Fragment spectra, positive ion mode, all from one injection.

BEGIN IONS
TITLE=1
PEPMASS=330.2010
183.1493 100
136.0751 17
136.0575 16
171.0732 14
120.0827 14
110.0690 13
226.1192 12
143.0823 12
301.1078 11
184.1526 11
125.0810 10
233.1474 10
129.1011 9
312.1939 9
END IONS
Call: Best ion formula, uncertain: C15H28N3O5+. This scan alone may not settle the call. Observed at 143 s.

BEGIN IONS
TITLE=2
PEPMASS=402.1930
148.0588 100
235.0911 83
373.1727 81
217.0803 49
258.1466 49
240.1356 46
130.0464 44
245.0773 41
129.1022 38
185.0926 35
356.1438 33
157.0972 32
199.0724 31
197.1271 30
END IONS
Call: No formula scored well. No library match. Observed at 158 s.

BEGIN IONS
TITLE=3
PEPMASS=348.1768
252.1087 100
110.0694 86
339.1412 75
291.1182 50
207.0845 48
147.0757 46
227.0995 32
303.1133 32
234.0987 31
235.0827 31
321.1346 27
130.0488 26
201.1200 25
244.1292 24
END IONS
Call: Fragments with one fitting formula: 130.0488 C5H8NO3+. No formula scored well. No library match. Observed at 171 s.

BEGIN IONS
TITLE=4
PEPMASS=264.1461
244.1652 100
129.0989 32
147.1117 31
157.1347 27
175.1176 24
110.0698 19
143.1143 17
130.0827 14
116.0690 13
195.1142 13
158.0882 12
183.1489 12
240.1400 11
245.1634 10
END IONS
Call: Fragments with one fitting formula: 116.0690 C5H10NO2+, 110.0698 C5H8N3+. No formula scored well. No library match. Observed at 124 s.

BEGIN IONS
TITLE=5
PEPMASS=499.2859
244.1268 100 C10H18N3O4+
301.1493 40
155.0811 34 C7H11N2O2+
127.0845 29
147.0767 22
171.1468 15 C9H19N2O+
173.0886 12
284.1249 12
245.1321 11
388.1834 10 C20H26N3O5+
198.0816 9
171.0743 9 C7H11N2O3+
400.2217 8
185.0932 7
END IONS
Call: Likely formula C22H38N6O7 ([M+H]+, ion C22H39N6O7+). Likely class: Polypeptides. Observed at 184 s.
Chance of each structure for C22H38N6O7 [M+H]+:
- 0.17 CC(C)C(N)C(=O)NC(C(=O)NCC(=O)N1CCCC1C(=O)NC(CCC(N)=O)C(=O)O)C(C)C (in silico)
- 0.83 other

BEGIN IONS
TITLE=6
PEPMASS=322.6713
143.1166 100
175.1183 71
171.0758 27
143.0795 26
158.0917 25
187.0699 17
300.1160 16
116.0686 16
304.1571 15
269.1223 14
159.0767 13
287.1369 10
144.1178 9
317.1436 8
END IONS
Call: Fragments with one fitting formula: 116.0686 C5H10NO2+. No formula scored well. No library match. Observed at 141 s.

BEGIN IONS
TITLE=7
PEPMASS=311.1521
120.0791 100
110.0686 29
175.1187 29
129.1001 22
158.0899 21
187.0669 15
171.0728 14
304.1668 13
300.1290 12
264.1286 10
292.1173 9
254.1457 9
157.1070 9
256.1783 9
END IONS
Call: Fragments with one fitting formula: 120.0791 C8H10N+. No formula scored well. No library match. Observed at 180 s.

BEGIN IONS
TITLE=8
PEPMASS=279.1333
136.0738 100 C8H10NO+
120.0802 28 C8H10N+
116.0687 24 C5H10NO2+
119.0475 20 C8H7O+
137.0778 11
132.0627 10
110.0692 6
129.1010 6 C6H13N2O+
169.1069 6
175.1167 6
213.0854 4 C9H13N2O4+ (C5H6 lost)
186.1329 4
114.0550 4
130.0497 4 C5H8NO3+
END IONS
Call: [M+H]+ of C14H18N2O4; a weak lead is tyrosyl-proline, NC(Cc1ccc(O)cc1)C(=O)N1CCCC1C(=O)O or something close to it. Likely class: Carboxylic acids and derivatives. Observed at 179 s.
Chance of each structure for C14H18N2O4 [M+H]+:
- 0.52 tyrosyl-proline, NC(Cc1ccc(O)cc1)C(=O)N1CCCC1C(=O)O
- 0.48 other

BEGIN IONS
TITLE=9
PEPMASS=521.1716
217.0807 100 C8H13N2O5+
259.0899 78 C10H15N2O6+
245.0768 66 C12H11N3O3+•
241.0817 62 C13H11N3O2+•
136.0753 27 C8H10NO+
279.1309 25 C14H19N2O4+
148.0603 21
102.0533 20 C4H8NO2+
242.0818 18 C17H10N2+•
182.0433 18 C8H8NO4+
195.0754 18 C9H11N2O3+
116.0687 15 C5H10NO2+
277.1045 14
199.0698 13 C8H11N2O4+
END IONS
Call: Likely formula C19H28N4O13 ([M+H]+, ion C19H29N4O13+). Observed at 185 s.
Chance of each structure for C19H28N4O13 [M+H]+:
- 0.09 NC(CC(=O)O)C(=O)NC(CCC(=O)O)C(=O)NC(CCC(=O)O)C(=O)NC(CCC(=O)O)C(=O)O (in silico)
- 0.03 NC(CC(=O)O)C(=O)NC(CCC(=O)O)C(=O)NC(CCC(=O)NC(CCC(=O)O)C(=O)O)C(=O)O (in silico)
- 0.88 other

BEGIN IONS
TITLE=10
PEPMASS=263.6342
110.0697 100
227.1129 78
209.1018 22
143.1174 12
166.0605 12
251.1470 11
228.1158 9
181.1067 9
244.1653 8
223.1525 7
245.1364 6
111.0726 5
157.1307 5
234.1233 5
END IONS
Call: No formula scored well. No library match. Observed at 160 s.

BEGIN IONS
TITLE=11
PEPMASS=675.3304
675.3285 100 precursor
241.1272 13
658.3023 12 C27H44N7O12+ (NH3 lost)
546.2908 10
269.1252 8
157.1079 6 C6H13N4O+
259.0917 5
286.1521 4 C16H20N3O2+
659.3074 4
529.2562 4
227.1025 4 C11H11N6+
371.2328 4
528.2703 4
511.2673 3
END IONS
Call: Likely formula C27H46N8O12 ([M+H]+, ion C27H47N8O12+). Observed at 133 s.
Chance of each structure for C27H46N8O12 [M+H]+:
- 0.16 CC(C)CC(NC(=O)C(CCC(=O)O)NC(=O)C(N)CCCN=C(N)N)C(=O)NC(CCC(=O)O)C(=O)NC(CCC(=O)O)C(=O)O
- 0.05 CCC(C)C(NC(=O)C(CCC(=O)O)NC(=O)C(N)CCCNC(=N)N)C(=O)NC(CCC(=O)O)C(=O)NC(CCC(=O)O)C(=O)O (in silico)
- 0.79 other

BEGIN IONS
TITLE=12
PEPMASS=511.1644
267.0766 100
203.0777 29 C9H12N2NaO2+
268.0809 11
269.0751 5
176.0549 2
204.0813 2
END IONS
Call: Best ion formula, uncertain: C20H32N4NaO6S2+. Observed at 175 s.

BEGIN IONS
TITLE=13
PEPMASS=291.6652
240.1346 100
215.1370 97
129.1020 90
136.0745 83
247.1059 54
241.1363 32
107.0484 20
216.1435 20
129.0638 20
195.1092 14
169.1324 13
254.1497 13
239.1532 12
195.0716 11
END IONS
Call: No formula scored well. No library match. Observed at 183 s.

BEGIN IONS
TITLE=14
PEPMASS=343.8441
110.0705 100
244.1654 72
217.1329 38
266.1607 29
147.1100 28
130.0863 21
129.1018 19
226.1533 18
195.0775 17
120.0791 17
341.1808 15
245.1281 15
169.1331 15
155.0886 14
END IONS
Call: Fragments with one fitting formula: 129.1018 C6H13N2O+, 120.0791 C8H10N+. No formula scored well. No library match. Observed at 160 s.

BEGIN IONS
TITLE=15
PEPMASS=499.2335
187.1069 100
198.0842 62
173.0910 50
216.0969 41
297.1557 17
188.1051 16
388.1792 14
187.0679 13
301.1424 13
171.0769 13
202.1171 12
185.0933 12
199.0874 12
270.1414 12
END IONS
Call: No formula scored well. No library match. Observed at 177 s.

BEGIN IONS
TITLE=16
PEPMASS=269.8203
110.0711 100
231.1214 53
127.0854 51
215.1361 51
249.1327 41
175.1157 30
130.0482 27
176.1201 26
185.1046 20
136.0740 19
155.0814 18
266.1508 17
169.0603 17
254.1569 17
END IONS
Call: No formula scored well. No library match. Observed at 124 s.

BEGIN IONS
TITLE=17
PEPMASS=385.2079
215.1382 100 C10H19N2O3+
272.1610 33
171.0745 30 C7H11N2O3+
155.0780 27
143.0809 26 C6H11N2O2+
216.1354 18
110.0701 16 C5H8N3+
127.0856 15 C6H11N2O+
120.0830 11
226.1532 11 C11H20N3O2+
169.1319 10 C9H17N2O+
136.0743 9 C8H10NO+
235.1230 9
228.0925 7
END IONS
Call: Best ion formula, uncertain: C17H29N4O6+. Observed at 170 s.

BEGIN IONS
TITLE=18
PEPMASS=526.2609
227.1129 100
110.0705 60 C5H8N3+
341.2138 17
244.1603 17
187.0703 13
526.2580 13
209.1032 12 C11H15NO3+•
391.2058 11
508.2524 10
228.1150 9
437.2121 9 C19H29N6O6+ (C3H7NO2 lost)
237.1080 8 C9H13N6O2+
111.0744 8
166.0600 7 C7H8N3O2+
END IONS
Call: [M+H]+ of C22H35N7O8; a weak lead is CC(C)CC(NC(=O)CNC(=O)C(N)CCC(=O)O)C(=O)NC(Cc1cnc[nH]1)C(=O)NC(C)C(=O)O or something close to it. Observed at 158 s.
Chance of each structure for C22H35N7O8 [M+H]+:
- 0.24 CC(C)CC(NC(=O)CNC(=O)C(N)CCC(=O)O)C(=O)NC(Cc1cnc[nH]1)C(=O)NC(C)C(=O)O
- 0.03 CCC(C)C(NC(=O)CNC(=O)C(N)CCC(=O)O)C(=O)NC(Cc1cnc[nH]1)C(=O)NC(C)C(=O)O (in silico)
- 0.73 other

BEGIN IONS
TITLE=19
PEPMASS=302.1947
102.0903 100 C5H12NO+
123.1163 37 C9H15+
302.1941 24 precursor
156.0772 11
129.0989 10
110.0697 10
183.1490 8
181.0981 7
143.1194 6
237.1324 6
115.0857 6
127.0516 6
130.1031 5
128.1071 5
END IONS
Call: Best ion formula, uncertain: C15H28NO5+. Observed at 175 s.
Chance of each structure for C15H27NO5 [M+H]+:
- 0.10 CC1(C)CC(OC(=O)CCC(=O)O)CC(C)(C)N1CCO
- 0.07 CCON1C(C)(C)CC(OC(=O)CCC(=O)O)CC1(C)C
- 0.83 other

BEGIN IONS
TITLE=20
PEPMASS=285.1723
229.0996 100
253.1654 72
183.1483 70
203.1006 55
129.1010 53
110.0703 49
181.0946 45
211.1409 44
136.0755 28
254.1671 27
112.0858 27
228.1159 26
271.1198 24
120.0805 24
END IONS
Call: Fragments with one fitting formula: 136.0755 C8H10NO+, 120.0805 C8H10N+. No formula scored well. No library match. Observed at 123 s.

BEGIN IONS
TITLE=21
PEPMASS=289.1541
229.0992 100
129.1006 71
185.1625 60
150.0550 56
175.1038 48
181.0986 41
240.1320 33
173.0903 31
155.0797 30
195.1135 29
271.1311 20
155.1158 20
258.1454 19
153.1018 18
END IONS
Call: Best ion formula, uncertain: C16H21N2O3+. The call may need more than this one scan. Observed at 130 s.

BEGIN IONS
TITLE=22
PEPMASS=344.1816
116.0698 100 C5H10NO2+
201.1231 89 C12H15N3+•
187.1062 86 C8H15N2O3+
227.0997 72 C10H15N2O4+
244.1282 56
155.0802 42 C7H11N2O2+
127.0856 40 C6H11N2O+
230.1156 20 C14H16NO2+
102.0518 19
183.1470 19 C10H19N2O+
181.0954 19 C9H13N2O2+
209.0951 15
129.0994 14
156.0827 13
END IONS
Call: Best ion formula, uncertain: C15H26N3O6+. Observed at 130 s.

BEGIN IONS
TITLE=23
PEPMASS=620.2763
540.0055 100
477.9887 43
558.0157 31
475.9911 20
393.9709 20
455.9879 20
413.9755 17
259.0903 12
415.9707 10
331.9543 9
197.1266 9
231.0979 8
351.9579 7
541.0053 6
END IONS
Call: The ion is C25H42N5O13+. This scan alone may not settle the call. Some main peaks are unassigned, so the spectrum may be mixed. Observed at 172 s.

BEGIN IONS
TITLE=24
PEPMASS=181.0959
181.0967 100 precursor
125.0697 69 C6H9N2O+ (C3H4O lost)
153.1022 11
126.0712 7
142.0628 5
130.0615 4
132.0755 4
116.0497 4
173.9497 3
135.0749 3
170.0556 3
131.9725 3
179.0814 3
97.0720 3
END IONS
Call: The ion is C9H13N2O2+. This scan alone may not settle the call. Observed at 176 s.

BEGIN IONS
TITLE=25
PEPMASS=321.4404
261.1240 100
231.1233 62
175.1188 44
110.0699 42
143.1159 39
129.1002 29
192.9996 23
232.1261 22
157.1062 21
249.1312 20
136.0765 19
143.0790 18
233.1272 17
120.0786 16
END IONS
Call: Fragments with one fitting formula: 110.0699 C5H8N3+. No formula scored well. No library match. Observed at 125 s.

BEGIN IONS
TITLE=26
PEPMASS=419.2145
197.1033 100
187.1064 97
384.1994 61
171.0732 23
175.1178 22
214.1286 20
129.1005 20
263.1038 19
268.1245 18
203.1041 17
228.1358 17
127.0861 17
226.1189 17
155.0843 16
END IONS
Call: Fragments with one fitting formula: 155.0843 C12H11+, 127.0861 C6H11N2O+. No formula scored well. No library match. Observed at 125 s.

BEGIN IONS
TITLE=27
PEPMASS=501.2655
198.0869 100
187.1080 93 C11H13N3+•
216.0968 41 C8H14N3O4+
188.1035 38
143.0787 17
297.1535 15
171.0762 15
173.0916 14 C7H13N2O3+
199.0881 14
217.1018 12
211.1100 11 C15H15O+
269.1582 11
315.1648 11
172.0736 9 C11H10NO+
END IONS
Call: Best ion formula, uncertain: C21H37N6O8+. Observed at 171 s.

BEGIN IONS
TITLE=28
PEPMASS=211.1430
211.1420 100 precursor
120.0787 99 C8H10N+ (C3H9NO2 lost)
138.1253 52
183.1487 47 C10H19N2O+ (CO lost)
154.0715 39 C7H10N2O2+•
103.0536 20 C8H7+
110.0678 17
155.1548 17
194.1190 13
98.0597 13 C5H8NO+
121.0850 12
155.0799 12 C7H11N2O2+ (C4H8 lost)
129.1017 11 C6H13N2O+ (C5H6O lost)
112.0877 11
END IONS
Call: Best ion formula, uncertain: C11H19N2O2+. Observed at 146 s.
Chance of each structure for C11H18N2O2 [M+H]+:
- 0.26 Cyclo(proline-leucine), CC(C)CC1NC(=O)C2CCCN2C1=O
- 0.74 other

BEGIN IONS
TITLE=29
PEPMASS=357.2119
244.1286 100
147.0754 58 C5H11N2O3+
129.1015 26 C6H13N2O+
183.1480 19 C10H19N2O+
130.0489 19 C5H8NO3+
227.1027 15 C13H13N3O+•
245.1321 13
240.1317 8 C11H18N3O3+
246.1781 6 C11H24N3O3+
258.1443 6
110.0717 5
115.0848 4 C5H11N2O+
357.2128 4 precursor
228.1041 4
END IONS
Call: [M+H]+ of C16H28N4O5; a weak lead is Ile-Pro-Gln, CCC(C)C(N)C(=O)N1CCCC1C(=O)NC(CCC(N)=O)C(=O)O or something close to it. Observed at 153 s.
Chance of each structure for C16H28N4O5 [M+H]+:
- 0.38 Ile-Pro-Gln, CCC(C)C(N)C(=O)N1CCCC1C(=O)NC(CCC(N)=O)C(=O)O
- 0.20 Leu-Pro-Gln, CC(C)CC(N)C(=O)N1CCCC1C(=O)NC(CCC(N)=O)C(=O)O
- 0.42 other

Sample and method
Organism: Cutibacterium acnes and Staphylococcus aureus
Instrument: maXis
Method: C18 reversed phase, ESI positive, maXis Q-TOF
Treatment: coculture
Medium: BHI liquid medium
Setting: anaerobic culture
Material: culture supernatant XAD16 extract
Strain: KPA171202 and JE2
Project: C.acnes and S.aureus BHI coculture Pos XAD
